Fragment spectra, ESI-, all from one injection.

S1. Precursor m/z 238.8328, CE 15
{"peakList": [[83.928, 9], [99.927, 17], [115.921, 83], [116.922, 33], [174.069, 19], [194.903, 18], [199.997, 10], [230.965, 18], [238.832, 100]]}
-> Reads as inorganic or metal-containing ion. A better scan would help confirm this. Retention 636 s.

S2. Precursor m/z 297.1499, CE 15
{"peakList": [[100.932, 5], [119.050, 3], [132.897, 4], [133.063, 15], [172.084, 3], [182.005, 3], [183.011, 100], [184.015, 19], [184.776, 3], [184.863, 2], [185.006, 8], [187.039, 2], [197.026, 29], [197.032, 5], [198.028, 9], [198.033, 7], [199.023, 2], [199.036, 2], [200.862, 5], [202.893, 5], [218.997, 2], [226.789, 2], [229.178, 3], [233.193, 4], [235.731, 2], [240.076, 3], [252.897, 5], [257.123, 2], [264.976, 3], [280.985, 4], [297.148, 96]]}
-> Best ion formula, uncertain: C19H21O3-. Some main peaks are unassigned, so the spectrum may be mixed. Retention 644 s.

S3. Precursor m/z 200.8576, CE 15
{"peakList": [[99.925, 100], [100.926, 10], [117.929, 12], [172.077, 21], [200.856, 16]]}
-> Reads as inorganic or metal-containing ion. A better scan would help confirm this. Retention 646 s.

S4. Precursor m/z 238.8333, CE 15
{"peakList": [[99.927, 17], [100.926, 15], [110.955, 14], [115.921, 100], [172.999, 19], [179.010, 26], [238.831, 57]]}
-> Reads as inorganic or metal-containing ion. Retention 649 s.

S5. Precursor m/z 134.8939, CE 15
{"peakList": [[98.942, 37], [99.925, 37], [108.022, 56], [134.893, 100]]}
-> Reads as inorganic or metal-containing ion. A better scan would help confirm this. Retention 727 s.

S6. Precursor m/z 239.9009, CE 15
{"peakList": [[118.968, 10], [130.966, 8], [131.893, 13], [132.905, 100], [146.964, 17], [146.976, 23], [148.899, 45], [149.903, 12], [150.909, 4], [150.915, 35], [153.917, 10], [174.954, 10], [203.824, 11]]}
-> Reads as inorganic or metal-containing ion. Retention 828 s.

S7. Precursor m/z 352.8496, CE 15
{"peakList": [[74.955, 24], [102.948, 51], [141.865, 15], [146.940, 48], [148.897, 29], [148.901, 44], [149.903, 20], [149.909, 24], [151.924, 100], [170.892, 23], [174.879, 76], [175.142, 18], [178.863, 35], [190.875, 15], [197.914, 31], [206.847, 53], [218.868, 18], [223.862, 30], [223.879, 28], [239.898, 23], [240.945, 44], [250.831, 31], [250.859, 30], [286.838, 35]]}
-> Reads as inorganic or metal-containing ion. A better scan would help confirm this. Retention 853 s.

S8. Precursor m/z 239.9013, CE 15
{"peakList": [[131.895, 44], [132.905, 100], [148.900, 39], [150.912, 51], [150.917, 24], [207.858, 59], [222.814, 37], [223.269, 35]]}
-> Reads as inorganic or metal-containing ion. A better scan would help confirm this. Retention 859 s.

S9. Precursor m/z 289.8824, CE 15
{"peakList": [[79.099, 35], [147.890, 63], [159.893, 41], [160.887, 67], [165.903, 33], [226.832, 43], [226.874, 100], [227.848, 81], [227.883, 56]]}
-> Reads as inorganic or metal-containing ion. A better scan would help confirm this. Retention 869 s.

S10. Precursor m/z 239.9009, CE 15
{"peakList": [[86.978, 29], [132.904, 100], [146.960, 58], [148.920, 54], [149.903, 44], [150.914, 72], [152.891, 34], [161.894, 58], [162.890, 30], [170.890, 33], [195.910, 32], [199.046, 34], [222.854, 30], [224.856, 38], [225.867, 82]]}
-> Reads as inorganic or metal-containing ion. A better scan would help confirm this. Retention 884 s.

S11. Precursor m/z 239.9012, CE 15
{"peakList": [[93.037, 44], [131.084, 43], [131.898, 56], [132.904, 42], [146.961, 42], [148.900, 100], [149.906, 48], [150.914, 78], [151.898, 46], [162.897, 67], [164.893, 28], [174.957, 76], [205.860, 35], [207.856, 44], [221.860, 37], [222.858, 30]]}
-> Reads as inorganic or metal-containing ion. A better scan would help confirm this. Retention 899 s.

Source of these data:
Mass spectrometer: Waters SYNAPT G2-S
